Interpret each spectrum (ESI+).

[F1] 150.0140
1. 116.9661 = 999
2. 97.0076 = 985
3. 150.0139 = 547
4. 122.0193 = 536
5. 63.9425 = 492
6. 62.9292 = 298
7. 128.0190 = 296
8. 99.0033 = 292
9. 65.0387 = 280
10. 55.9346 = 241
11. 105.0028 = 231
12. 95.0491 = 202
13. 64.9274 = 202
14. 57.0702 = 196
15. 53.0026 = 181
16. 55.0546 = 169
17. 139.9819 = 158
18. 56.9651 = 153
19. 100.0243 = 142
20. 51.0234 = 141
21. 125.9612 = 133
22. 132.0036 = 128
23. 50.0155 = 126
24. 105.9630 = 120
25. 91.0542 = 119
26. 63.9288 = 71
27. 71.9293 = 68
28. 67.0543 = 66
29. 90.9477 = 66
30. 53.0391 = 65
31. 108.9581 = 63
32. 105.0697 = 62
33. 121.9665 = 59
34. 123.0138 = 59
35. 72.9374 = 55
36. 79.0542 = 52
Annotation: Precursor loses H2O to 132.0036, CO to 122.0193. Elutes at 0.8 min.

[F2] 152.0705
1. 152.0705 = 999 = C8H10NO2+ (precursor)
2. 110.0600 = 915 = C6H8NO+ loss of C2H2O
3. 65.0387 = 902 = C5H5+ loss of C3H5NO2
4. 111.0442 = 252 = C6H7O2+ loss of C2H3N
5. 56.9650 = 229
6. 53.0026 = 117 = C3HO+ loss of C5H9NO
7. 82.0652 = 104 = C5H8N+ loss of C3H2O2
8. 67.0415 = 57
9. 129.0900 = 54
10. 115.8803 = 54
11. 53.9396 = 45
Annotation: [M+H]+ of C8H9NO2, probably Acetaminophen, CC(=O)Nc1ccc(O)cc1. Elutes at 4.0 min.
Chance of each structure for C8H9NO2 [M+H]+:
  Acetaminophen, CC(=O)Nc1ccc(O)cc1, p=0.88
  something else, p=0.12

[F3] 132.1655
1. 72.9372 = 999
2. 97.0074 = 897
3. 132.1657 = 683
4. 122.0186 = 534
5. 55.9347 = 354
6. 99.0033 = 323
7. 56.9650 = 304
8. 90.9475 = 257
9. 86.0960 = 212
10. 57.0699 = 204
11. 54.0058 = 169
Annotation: Not annotated. Elutes at 5.4 min.

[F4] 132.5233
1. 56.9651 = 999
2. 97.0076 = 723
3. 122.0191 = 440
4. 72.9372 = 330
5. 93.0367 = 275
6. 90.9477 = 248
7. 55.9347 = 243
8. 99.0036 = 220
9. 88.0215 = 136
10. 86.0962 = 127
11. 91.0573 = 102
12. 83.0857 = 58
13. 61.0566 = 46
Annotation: Unknown. Elutes at 6.6 min.

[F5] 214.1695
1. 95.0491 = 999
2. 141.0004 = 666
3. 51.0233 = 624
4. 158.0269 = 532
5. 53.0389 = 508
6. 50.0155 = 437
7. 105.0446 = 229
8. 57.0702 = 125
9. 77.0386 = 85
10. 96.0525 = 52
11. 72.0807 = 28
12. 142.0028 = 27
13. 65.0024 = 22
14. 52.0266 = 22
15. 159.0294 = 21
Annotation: Not annotated. Elutes at 7.4 min.

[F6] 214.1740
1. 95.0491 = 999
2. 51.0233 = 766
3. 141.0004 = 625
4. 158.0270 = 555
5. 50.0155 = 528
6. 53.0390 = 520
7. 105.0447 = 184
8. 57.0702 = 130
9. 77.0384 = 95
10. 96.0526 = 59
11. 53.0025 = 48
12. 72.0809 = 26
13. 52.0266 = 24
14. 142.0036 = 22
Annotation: Unassigned. Elutes at 7.4 min.

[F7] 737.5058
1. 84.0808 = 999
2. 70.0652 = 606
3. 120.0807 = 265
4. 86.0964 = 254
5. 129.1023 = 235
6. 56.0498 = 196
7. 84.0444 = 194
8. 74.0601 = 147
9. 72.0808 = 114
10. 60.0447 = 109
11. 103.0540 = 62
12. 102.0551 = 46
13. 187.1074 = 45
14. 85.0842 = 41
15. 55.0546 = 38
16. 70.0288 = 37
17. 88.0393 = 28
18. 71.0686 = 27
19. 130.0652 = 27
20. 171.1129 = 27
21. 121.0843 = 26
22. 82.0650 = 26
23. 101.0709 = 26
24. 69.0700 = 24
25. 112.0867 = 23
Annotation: Small ions: 129.1023 C6H13N2O+, 120.0807 C8H10N+, 103.0540 C8H7+, 86.0964 C5H12N+, 84.0808 C5H10N+, 84.0444 C4H6NO+, 74.0601 C3H8NO+, 72.0808 C4H10N+, 70.0652 C4H8N+, 60.0447 C2H6NO+, 56.0498 C3H6N+. Often a marker: 120.0807 (phenylalanine immonium), 86.0964 (leucine or isoleucine immonium), 84.0808 (lysine or pipecolate immonium); isomers are possible. Elutes at 8.1 min.

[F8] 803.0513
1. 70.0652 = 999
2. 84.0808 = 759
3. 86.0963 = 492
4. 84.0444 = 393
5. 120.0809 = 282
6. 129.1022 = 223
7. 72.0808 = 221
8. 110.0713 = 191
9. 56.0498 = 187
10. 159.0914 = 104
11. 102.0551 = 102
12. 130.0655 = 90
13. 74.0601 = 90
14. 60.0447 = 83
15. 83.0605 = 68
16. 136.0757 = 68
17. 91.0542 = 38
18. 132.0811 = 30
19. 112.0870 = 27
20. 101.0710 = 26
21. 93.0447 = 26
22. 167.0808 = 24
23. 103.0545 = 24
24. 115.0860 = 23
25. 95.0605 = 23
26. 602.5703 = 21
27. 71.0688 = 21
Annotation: Small ions: 159.0914 C10H11N2+, 136.0757 C8H10NO+, 130.0655 C9H8N+, 129.1022 C6H13N2O+, 120.0809 C8H10N+, 110.0713 C5H8N3+, 102.0551 C4H8NO2+, 86.0963 C5H12N+, 84.0808 C5H10N+, 84.0444 C4H6NO+, 83.0605 C4H7N2+, 74.0601 C3H8NO+, 72.0808 C4H10N+, 70.0652 C4H8N+, 60.0447 C2H6NO+, 56.0498 C3H6N+. Often a marker: 120.0809 (phenylalanine immonium), 110.0713 (histidine immonium), 86.0963 (leucine or isoleucine immonium); isomers are possible. Elutes at 8.9 min.

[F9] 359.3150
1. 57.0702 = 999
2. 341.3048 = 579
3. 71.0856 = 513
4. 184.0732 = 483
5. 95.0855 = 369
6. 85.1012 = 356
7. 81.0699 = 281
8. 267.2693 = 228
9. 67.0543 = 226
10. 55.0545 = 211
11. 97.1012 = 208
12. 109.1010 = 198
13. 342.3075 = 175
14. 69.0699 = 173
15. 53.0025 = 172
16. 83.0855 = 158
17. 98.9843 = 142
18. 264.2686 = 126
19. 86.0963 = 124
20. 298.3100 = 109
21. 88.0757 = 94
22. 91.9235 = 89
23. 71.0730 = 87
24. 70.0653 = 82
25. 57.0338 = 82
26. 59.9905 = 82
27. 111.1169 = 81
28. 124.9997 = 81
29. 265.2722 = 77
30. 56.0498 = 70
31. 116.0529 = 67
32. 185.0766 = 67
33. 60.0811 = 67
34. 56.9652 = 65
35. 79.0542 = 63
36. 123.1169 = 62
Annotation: Precursor loses H2O to 341.3048. Small ions: 123.1169 C9H15+, 111.1169 C8H15+, 109.1010 C8H13+, 97.1012 C7H13+, 95.0855 C7H11+, 88.0757 C4H10NO+, 86.0963 C5H12N+, 85.1012 C6H13+, 83.0855 C6H11+, 81.0699 C6H9+, 79.0542 C6H7+, 71.0856 C5H11+, 70.0653 C4H8N+, 69.0699 C5H9+, 67.0543 C5H7+, 60.0811 C3H10N+, 57.0702 C4H9+, 57.0338 C3H5O+, 56.0498 C3H6N+, 55.0545 C4H7+. Elutes at 13.9 min.

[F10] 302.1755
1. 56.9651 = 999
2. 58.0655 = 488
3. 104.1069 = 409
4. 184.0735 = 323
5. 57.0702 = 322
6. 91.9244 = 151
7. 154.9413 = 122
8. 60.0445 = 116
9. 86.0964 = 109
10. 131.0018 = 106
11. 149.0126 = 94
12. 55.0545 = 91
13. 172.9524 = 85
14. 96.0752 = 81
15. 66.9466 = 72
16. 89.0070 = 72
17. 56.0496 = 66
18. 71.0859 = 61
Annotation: Small ions: 104.1069 C5H14NO+, 86.0964 C5H12N+, 71.0859 C5H11+, 60.0445 C2H6NO+, 58.0655 C3H8N+, 57.0702 C4H9+, 56.0496 C3H6N+, 55.0545 C4H7+. Often a marker: 104.1069 (choline); isomers are possible. Elutes at 14.1 min.

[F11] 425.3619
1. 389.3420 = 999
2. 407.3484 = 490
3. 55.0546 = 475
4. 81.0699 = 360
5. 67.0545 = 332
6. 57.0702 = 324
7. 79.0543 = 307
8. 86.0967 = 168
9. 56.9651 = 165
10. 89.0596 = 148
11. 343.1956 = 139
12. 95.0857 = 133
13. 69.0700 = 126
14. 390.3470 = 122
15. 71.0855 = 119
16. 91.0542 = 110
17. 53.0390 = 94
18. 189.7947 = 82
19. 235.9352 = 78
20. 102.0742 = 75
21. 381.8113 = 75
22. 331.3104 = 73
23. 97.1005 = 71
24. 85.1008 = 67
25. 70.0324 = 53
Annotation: Precursor loses 2 H2O to 389.3420. Small ions: 95.0857 C7H11+, 91.0542 C7H7+, 89.0596 C4H9O2+, 86.0967 C5H12N+, 85.1008 C6H13+, 81.0699 C6H9+, 79.0543 C6H7+, 71.0855 C5H11+, 69.0700 C5H9+, 67.0545 C5H7+, 57.0702 C4H9+, 55.0546 C4H7+, 53.0390 C4H5+. Often a marker: 86.0967 (leucine or isoleucine immonium); isomers are possible. Elutes at 14.5 min.

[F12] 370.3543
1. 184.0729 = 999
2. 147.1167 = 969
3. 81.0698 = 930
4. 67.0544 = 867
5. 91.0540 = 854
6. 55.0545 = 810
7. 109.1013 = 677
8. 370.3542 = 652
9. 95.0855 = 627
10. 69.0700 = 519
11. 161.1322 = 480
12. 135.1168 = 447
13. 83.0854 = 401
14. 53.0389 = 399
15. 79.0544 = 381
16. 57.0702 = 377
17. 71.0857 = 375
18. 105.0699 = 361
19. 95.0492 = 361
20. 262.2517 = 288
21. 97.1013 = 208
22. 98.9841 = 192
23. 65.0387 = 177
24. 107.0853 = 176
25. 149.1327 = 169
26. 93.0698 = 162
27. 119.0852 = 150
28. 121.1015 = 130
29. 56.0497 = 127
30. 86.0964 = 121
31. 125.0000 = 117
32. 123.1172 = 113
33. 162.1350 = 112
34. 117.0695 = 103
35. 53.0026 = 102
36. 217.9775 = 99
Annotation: Small ions: 161.1322 C12H17+, 149.1327 C11H17+, 147.1167 C11H15+, 135.1168 C10H15+, 123.1172 C9H15+, 121.1015 C9H13+, 119.0852 C9H11+, 117.0695 C9H9+, 109.1013 C8H13+, 107.0853 C8H11+, 105.0699 C8H9+, 97.1013 C7H13+, 95.0855 C7H11+, 95.0492 C6H7O+, 93.0698 C7H9+, 91.0540 C7H7+, 86.0964 C5H12N+, 83.0854 C6H11+, 81.0698 C6H9+, 79.0544 C6H7+, 71.0857 C5H11+, 69.0700 C5H9+, 67.0544 C5H7+, 65.0387 C5H5+, 57.0702 C4H9+, 56.0497 C3H6N+, 55.0545 C4H7+, 53.0389 C4H5+. Often a marker: 91.0540 (benzyl or tropylium); isomers are possible. Elutes at 15.2 min.

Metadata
Organism: Homo sapiens
Instrument: Q Exactive
Study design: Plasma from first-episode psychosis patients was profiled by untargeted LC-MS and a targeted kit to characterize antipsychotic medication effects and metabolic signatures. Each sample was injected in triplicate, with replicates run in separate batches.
Clinical group: first episode psychosis
Material: plasma
Dataset: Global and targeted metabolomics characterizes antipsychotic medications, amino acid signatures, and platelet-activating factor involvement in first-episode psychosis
